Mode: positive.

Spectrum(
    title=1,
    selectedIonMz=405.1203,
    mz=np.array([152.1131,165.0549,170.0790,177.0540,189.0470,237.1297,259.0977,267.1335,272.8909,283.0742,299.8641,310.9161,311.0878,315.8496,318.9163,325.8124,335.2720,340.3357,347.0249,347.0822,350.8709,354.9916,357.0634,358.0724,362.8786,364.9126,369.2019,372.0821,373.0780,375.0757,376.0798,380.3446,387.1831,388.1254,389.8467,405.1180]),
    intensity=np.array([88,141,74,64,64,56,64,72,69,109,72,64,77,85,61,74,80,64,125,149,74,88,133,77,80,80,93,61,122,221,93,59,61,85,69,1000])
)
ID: Ion formula C20H21O9+; adduct and structure open. A better scan would help confirm this. Retention 360 s.

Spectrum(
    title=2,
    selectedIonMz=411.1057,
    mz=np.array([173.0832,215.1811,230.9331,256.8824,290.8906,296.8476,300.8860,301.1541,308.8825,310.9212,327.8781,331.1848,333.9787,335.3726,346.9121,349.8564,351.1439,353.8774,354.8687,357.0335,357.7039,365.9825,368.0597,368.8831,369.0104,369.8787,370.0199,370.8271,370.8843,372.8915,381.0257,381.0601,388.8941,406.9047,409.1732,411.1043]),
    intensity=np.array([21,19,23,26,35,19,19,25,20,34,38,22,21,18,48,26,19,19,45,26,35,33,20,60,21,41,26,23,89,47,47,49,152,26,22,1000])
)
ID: Best ion formula, uncertain: C20H20NaO8+. A better scan would help confirm this. Retention 361 s.

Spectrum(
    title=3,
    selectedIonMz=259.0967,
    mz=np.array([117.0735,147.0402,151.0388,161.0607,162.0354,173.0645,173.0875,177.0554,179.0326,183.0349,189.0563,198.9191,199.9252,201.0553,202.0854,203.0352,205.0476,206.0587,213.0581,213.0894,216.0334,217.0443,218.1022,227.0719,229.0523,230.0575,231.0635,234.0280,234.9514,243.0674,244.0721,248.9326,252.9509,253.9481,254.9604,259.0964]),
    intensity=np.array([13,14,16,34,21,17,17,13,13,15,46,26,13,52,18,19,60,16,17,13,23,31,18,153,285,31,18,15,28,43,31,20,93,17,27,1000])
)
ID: Ion formula C15H15O4+; adduct and structure open. A better scan would help confirm this. Retention 362 s.

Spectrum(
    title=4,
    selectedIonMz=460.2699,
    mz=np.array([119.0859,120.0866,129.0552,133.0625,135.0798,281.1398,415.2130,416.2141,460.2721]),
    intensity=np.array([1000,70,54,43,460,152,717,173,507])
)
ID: Best ion formula, uncertain: C26H38NO6+. Retention 367 s.
Fragment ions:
m/z 460.2721 C26H38NO6+ precursor
m/z 415.2130 C24H31O6+ (C2H7N lost)
m/z 281.1398 C15H21O5+
m/z 135.0798 C9H11O+
m/z 129.0552 C6H9O3+
m/z 119.0859 C9H11+

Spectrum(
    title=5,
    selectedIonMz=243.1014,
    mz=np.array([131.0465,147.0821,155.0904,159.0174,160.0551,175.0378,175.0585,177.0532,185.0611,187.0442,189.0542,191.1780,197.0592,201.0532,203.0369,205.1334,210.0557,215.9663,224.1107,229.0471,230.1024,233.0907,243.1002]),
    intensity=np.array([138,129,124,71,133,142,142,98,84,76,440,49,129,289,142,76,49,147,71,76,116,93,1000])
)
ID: Best ion formula, uncertain: C15H15O3+. Retention 369 s.

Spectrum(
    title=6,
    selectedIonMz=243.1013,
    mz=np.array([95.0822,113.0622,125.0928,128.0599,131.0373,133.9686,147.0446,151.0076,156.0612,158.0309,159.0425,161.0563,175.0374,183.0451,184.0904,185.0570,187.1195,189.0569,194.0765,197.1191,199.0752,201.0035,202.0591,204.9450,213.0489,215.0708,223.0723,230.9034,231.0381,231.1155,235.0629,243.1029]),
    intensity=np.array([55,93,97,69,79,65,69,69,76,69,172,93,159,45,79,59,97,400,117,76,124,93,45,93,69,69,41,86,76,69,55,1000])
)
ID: Ion formula C15H15O3+; adduct and structure open. Retention 372 s.

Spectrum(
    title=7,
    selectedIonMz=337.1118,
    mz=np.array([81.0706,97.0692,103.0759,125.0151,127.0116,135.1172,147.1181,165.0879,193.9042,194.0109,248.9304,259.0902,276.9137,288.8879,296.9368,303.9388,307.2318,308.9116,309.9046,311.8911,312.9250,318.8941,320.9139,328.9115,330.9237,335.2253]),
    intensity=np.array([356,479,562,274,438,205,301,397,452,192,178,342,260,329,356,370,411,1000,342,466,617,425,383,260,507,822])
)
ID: Small ions: 147.1181 C11H15+, 135.1172 C10H15+, 81.0706 C6H9+. Formula: undetermined. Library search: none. Retention 379 s.

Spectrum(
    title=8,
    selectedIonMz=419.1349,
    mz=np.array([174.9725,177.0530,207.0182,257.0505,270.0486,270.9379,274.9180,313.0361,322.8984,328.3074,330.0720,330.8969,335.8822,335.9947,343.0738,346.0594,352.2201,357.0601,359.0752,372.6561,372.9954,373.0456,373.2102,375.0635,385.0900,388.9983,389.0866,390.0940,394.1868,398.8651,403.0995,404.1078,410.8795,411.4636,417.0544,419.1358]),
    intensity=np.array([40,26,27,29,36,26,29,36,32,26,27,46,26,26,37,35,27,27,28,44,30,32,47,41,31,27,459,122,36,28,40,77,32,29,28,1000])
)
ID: Likely formula C21H22O9 ([M+H]+, ion C21H23O9+). Retention 379 s.
Fragment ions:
m/z 419.1358 C21H23O9+ precursor
m/z 389.0866 C19H17O9+ (C2H6 lost)
m/z 385.0900 C20H17O8+ (CH6O lost)
m/z 359.0752 C18H15O8+ (C3H8O lost)
m/z 357.0601 C18H13O8+ (C3H10O lost)

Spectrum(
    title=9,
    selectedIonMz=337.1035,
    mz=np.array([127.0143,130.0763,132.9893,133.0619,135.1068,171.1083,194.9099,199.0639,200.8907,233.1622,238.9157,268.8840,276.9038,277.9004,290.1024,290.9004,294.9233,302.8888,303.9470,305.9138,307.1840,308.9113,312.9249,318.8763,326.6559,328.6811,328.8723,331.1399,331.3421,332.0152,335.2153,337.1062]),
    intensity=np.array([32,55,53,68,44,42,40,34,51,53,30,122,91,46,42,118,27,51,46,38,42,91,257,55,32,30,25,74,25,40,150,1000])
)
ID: Ion formula C18H18NaO5+; adduct and structure open. This ion alone may not settle the call. Retention 381 s.

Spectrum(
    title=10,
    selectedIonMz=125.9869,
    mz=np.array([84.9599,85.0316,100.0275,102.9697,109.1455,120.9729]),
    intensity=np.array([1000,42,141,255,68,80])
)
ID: Likely inorganic or metal-containing ion. Retention 385 s.

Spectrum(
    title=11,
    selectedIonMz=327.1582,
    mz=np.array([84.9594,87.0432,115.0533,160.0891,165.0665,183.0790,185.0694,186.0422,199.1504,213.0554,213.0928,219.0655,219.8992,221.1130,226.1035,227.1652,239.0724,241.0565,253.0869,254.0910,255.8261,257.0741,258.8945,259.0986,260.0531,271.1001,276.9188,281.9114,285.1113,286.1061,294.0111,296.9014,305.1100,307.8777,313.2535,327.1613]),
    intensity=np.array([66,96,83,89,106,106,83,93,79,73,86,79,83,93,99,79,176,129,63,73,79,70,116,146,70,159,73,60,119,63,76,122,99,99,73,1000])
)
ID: Likely formula C20H22O4 ([M+H]+, ion C20H23O4+). Retention 385 s.

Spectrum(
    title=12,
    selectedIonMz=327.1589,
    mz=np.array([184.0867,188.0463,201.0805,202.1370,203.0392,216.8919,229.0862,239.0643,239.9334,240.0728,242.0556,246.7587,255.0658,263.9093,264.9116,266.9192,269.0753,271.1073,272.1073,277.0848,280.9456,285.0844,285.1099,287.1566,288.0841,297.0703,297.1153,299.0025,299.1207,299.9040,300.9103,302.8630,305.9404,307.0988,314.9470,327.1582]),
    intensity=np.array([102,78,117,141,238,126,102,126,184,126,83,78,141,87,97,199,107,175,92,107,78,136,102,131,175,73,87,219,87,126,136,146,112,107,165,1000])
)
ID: Best ion formula, uncertain: C20H23O4+. Much of the strong signal is not assigned to this ion. Retention 386 s.

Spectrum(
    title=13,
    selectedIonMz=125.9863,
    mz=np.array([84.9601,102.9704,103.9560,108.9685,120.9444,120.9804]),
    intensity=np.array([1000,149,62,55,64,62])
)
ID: Probably not a sample metabolite as such: calcium adduct ion, CaC3H4NO2+. Retention 387 s.

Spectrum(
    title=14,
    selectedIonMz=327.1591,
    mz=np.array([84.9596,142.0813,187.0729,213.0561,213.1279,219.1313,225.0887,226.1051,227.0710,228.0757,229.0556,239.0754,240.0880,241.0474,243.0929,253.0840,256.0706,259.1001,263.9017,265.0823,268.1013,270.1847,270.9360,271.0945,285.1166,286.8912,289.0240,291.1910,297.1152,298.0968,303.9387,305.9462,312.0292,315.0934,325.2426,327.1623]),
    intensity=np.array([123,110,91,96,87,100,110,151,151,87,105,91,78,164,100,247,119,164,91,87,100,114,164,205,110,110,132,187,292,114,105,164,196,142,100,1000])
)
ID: Likely formula C20H22O4 ([M+H]+, ion C20H23O4+). Much of the strong signal is not assigned to this ion. Retention 388 s.

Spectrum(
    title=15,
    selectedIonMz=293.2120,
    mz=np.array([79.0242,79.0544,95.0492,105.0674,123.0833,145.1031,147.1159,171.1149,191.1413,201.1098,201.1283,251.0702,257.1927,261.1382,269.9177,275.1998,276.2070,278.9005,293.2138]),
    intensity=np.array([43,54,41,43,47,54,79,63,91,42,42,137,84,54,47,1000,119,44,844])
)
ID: Likely formula C18H28O3 ([M+H]+, ion C18H29O3+). Retention 390 s.
Fragment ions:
m/z 293.2138 C18H29O3+ precursor
m/z 275.1998 C18H27O2+ (H2O lost)
m/z 257.1927 C18H25O+ (2 H2O lost)
m/z 147.1159 C11H15+
m/z 95.0492 C6H7O+
m/z 79.0544 C6H7+

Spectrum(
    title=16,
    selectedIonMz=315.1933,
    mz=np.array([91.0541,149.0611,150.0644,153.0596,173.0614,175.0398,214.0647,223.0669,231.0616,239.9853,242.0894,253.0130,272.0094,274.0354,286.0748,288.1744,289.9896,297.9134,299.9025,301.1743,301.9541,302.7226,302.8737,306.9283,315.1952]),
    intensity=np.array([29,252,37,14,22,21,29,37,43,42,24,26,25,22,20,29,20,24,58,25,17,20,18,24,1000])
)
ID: Best ion formula, uncertain: C20H27O3+. A better scan would help confirm this. Retention 390 s.
Structure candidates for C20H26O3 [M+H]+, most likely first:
Estradiol acetate, CC(=O)Oc1ccc2c(c1)CCC1C2CCC2(C)C(O)CCC12, p=0.15
other, p=0.85
Fragment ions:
m/z 315.1952 C20H27O3+ precursor
m/z 175.0398 C10H7O3+
m/z 173.0614 C11H9O2+
m/z 149.0611 C9H9O2+
m/z 91.0541 C7H7+

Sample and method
Source: Citrus sinensis
Mass spectrometer: maXis 4G
Preparation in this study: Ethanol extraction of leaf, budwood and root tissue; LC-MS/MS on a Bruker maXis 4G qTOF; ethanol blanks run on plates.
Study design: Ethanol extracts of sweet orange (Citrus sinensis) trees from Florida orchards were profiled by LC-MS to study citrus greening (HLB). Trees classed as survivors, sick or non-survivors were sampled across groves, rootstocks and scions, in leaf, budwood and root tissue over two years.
This injection: strain: Temple scion; genotype: rootstock Cleopatra Mandarin; disease rating: 3; extract: ethanol; material: Roots; setting: orchard grove
Data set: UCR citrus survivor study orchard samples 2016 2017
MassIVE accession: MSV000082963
